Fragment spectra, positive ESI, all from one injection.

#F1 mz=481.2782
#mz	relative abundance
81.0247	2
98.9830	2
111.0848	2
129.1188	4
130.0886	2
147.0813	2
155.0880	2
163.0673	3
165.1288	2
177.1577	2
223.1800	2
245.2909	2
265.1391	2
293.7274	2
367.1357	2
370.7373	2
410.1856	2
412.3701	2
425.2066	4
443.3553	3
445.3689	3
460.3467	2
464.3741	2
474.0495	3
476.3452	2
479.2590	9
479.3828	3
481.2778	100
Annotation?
Ion formula C24H42NaO8+; adduct and structure open. This ion alone may not settle the call. RT = 441 s

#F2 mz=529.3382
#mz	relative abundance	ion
123.0445	4
149.0591	6	C9H9O2+
169.0507	9
177.0544	45	C10H9O3+
178.0611	6
179.0665	9
197.0792	4
205.0498	11	C11H9O4+
207.0673	9
223.0605	57	C11H11O5+
241.0716	9	C11H13O6+
251.0544	100	C12H11O6+
252.0589	13
269.0664	19	C12H13O7+
279.1300	6
280.1302	6
307.1136	15
325.1273	55
326.1273	9
381.1918	46
382.1928	10
455.2695	10
513.4161	4
526.3168	5
526.3881	5
527.3184	4
527.3607	5
527.4010	8
Identity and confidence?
Ion formula probably C28H49O9+. RT = 449 s

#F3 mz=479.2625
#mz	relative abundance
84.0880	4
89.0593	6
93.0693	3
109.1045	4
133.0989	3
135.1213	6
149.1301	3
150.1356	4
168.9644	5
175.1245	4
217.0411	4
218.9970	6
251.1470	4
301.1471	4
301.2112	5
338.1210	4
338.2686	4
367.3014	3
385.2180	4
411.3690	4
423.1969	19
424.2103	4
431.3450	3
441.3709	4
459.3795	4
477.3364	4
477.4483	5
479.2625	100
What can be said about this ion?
Ion formula probably C24H40NaO8+. A better scan would help confirm this. RT = 443 s

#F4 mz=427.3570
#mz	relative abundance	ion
83.0852	10	C6H11+
97.0679	5
107.0846	5
109.1049	7
121.0988	5
127.1110	7	C8H15O+
149.0946	5
163.1112	6	C11H15O+
165.0911	63	C10H13O2+
165.1695	5
175.1098	11
177.0908	14	C11H13O2+
191.1017	6
201.1293	9
203.1806	5	C15H23+
205.1218	9	C13H17O2+
297.2194	5
311.2772	6
364.7213	5
377.2828	5
393.3595	5
394.3644	6
407.3448	5
411.3635	5
425.2991	18
425.3448	8
425.3836	5
427.3585	100	precursor
Best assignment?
Ion C29H47O2+, likely [M+H]+ of C29H46O2; structure open. RT = 441 s.
Structure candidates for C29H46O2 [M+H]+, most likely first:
CC(C)=CCCC(C)=CCCC(C)CCCC1(C)CCc2c(C)c(O)c(C)c(C)c2O1 0.22
Cc1c(C)c2c(c(C)c1O)CCC(C)(CCCC(C)CC=CC(C)C=CCC(C)C)O2 0.10
CC(C)=CCCC(C)CCCC(C)=CCCC1(C)CCc2c(C)c(O)c(C)c(C)c2O1 (in silico) 0.03
none of these 0.65

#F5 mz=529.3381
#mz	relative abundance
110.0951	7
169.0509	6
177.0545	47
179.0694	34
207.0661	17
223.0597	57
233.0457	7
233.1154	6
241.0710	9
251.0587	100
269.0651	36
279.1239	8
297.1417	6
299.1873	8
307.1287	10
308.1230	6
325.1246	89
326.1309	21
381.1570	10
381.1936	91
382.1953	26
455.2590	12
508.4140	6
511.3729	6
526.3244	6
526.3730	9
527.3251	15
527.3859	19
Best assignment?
Ion formula probably C28H49O9+. A better scan would help confirm this. Some main peaks are unassigned, so the spectrum may be mixed. RT = 451 s

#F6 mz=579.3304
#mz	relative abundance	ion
134.9844	9	C3H4O4P+
145.0057	12	C5H6O3P+
152.9950	13	C3H6O5P+
162.9794	12	C4H4O5P+
170.9854	6
180.9901	49	C4H6O6P+
188.9947	21	C6H6O5P+
191.0110	7	C6H8O5P+
199.0007	10	C4H8O7P+
207.0059	10	C6H8O6P+
216.9899	21	C7H6O6P+
219.0055	10	C7H8O6P+
235.0004	52	C7H8O7P+
237.0526	11	C8H14O6P+
244.9855	27	C8H6O7P+
262.9956	100	C8H8O8P+
263.9993	9
293.1138	8
319.0578	16
375.1198	9
393.1311	10	C16H26O9P+ (C12H26O lost)
449.1955	40	C20H34O9P+ (C8H18O lost)
450.1982	12
505.2581	32	C24H42O9P+ (C4H10O lost)
506.2596	10
523.2673	17	C24H44O10P+ (C4H8 lost)
524.2699	6
579.3301	57	precursor
Identity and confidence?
Ion formula probably C28H52O10P+. RT = 438 s

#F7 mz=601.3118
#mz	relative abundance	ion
177.0299	1	C4H11NaO4P+
179.0673	4	C8H12NaO3+
213.0305	1
259.0341	4	C8H13NaO6P+
315.0969	10	C12H21NaO6P+
316.1002	1
443.1827	1	C19H33NaO8P+ (C9H18O2 lost)
471.1752	2	C20H33NaO9P+ (C8H18O lost)
472.1772	1
499.2435	3	C23H41NaO8P+ (C5H10O2 lost)
500.2480	1
501.2594	1	C23H43NaO8P+ (C5H8O2 lost)
527.2385	5	C24H41NaO9P+ (C4H10O lost)
528.2410	2
545.2509	4	C24H43NaO10P+ (C4H8 lost)
546.2536	1
601.3112	100	precursor
What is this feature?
Ion C28H51NaO10P+, likely [M+Na]+ of C28H51O10P; structure open. RT = 439 s

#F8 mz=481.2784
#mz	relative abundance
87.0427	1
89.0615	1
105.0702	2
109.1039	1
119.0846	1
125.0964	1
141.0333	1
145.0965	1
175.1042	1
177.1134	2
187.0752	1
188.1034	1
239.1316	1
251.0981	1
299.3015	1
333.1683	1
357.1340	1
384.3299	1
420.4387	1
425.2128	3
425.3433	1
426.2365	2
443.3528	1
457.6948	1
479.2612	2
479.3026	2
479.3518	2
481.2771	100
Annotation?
Ion formula probably C24H42NaO8+. This ion alone may not settle the call. RT = 440 s

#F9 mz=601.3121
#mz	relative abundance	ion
177.0297	1	C4H11NaO4P+
179.0686	3	C8H12NaO3+
259.0344	4	C8H13NaO6P+
315.0972	10	C12H21NaO6P+
316.1020	1
371.1263	1
443.1793	1	C19H33NaO8P+ (C9H18O2 lost)
471.1766	3	C20H33NaO9P+ (C8H18O lost)
472.1802	1
499.2438	3
500.2487	1
501.2579	1	C23H43NaO8P+ (C5H8O2 lost)
527.2385	4	C24H41NaO9P+ (C4H10O lost)
528.2452	1	C24H42NaO9P+•
545.2498	5	C24H43NaO10P+ (C4H8 lost)
546.2528	1
601.3124	100	precursor
Best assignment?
Ion C28H51NaO10P+, likely [M+Na]+ of C28H51O10P; structure open. RT = 438 s

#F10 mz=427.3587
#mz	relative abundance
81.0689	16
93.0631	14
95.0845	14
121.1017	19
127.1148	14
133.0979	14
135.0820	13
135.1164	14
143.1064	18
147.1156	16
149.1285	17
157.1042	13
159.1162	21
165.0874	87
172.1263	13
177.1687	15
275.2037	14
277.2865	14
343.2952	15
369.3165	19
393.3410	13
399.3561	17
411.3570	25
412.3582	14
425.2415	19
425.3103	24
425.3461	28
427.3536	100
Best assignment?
Fragments with one fitting formula: 149.1285 C6H17N2O2+, 135.1164 C10H15+, 121.1017 C9H13+. Formula: undetermined. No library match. RT = 443 s

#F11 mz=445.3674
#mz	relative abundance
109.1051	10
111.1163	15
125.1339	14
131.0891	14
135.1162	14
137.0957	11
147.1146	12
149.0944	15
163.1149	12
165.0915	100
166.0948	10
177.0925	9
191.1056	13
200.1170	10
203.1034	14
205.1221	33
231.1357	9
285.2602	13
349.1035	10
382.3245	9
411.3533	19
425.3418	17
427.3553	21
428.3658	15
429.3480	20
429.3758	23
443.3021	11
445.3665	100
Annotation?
Ion formula C29H49O3+; adduct and structure open. RT = 449 s

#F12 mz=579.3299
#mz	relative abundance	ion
134.9856	6
145.0051	12	C5H6O3P+
152.9951	14	C3H6O5P+
162.9790	11	C4H4O5P+
180.9901	59	C4H6O6P+
188.9949	20	C6H6O5P+
191.0119	6
199.0009	10	C4H8O7P+
207.0060	8	C6H8O6P+
216.9896	19	C7H6O6P+
219.0056	14	C7H8O6P+
235.0004	70	C7H8O7P+
237.0521	10	C8H14O6P+
244.9849	28	C8H6O7P+
262.9948	100	C8H8O8P+
264.0011	8
293.1151	8	C12H22O6P+
319.0573	15
349.1771	9	C16H30O6P+
375.1208	14
393.1292	8
449.1936	52	C20H34O9P+ (C8H18O lost)
450.1992	12
505.2558	38	C24H42O9P+ (C4H10O lost)
506.2581	13
523.2683	22	C24H44O10P+ (C4H8 lost)
524.2709	7
579.3300	73	precursor
What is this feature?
Ion formula probably C28H52O10P+. RT = 439 s

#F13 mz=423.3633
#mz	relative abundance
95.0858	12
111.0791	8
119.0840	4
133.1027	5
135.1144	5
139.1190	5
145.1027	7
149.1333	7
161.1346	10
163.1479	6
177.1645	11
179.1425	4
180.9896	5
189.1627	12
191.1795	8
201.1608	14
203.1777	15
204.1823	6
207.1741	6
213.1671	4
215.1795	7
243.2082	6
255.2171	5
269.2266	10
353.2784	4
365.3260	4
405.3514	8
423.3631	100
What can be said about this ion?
Ion formula probably C30H47O+. A better scan would help confirm this. RT = 447 s

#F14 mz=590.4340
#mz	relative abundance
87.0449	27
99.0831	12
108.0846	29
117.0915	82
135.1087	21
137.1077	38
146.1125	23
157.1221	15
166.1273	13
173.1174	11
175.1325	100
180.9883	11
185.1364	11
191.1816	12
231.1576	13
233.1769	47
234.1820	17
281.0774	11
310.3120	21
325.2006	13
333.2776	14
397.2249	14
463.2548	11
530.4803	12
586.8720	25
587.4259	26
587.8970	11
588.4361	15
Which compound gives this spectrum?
Fragments with one fitting formula: 173.1174 C9H17O3+, 137.1077 C8H13N2+, 117.0915 C6H13O2+. Formula: undetermined. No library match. RT = 444 s

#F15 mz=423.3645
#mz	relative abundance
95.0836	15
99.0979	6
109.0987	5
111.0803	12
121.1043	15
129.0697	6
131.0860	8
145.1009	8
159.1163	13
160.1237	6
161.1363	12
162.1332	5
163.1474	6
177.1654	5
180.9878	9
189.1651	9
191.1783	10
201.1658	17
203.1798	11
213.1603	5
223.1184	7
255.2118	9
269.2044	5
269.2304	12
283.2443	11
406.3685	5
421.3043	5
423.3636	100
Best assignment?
Ion formula probably C30H47O+. A better scan would help confirm this. RT = 446 s

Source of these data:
Source: Homo sapiens
Instrument: maXis
Preparation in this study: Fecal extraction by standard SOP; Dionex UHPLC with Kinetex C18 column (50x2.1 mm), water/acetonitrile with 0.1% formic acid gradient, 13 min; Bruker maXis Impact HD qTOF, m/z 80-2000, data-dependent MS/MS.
Material: feces
Title: Danone fermentation study
Accession: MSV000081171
